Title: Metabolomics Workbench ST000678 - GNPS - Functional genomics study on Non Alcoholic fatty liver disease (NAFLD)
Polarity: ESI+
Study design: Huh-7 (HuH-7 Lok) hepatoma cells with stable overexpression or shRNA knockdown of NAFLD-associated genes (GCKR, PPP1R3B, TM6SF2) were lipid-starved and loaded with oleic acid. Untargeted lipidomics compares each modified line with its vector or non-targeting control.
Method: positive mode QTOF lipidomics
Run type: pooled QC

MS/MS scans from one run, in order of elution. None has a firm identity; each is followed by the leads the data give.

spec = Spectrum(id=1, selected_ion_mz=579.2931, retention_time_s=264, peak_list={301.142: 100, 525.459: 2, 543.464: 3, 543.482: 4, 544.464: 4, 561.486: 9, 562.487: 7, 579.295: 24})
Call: Ion formula probably C32H44NaO8+. A better scan would help confirm this. Estimated probability 0.69.

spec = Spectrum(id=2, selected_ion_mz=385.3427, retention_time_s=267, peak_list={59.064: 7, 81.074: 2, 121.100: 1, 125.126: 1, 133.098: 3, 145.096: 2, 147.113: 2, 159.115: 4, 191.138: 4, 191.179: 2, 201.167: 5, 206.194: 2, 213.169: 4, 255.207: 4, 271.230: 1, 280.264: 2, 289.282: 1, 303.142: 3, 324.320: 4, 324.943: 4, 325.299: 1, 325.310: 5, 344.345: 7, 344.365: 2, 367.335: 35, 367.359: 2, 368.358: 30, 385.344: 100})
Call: Ion formula probably C22H45N2O3+.

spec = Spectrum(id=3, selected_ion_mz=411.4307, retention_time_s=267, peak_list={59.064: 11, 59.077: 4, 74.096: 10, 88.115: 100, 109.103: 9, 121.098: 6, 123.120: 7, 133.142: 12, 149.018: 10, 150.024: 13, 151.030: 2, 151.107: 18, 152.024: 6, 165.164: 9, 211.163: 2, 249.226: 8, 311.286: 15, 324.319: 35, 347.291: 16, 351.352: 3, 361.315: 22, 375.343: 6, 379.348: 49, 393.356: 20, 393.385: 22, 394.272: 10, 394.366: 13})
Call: Ion formula probably C26H55N2O+.
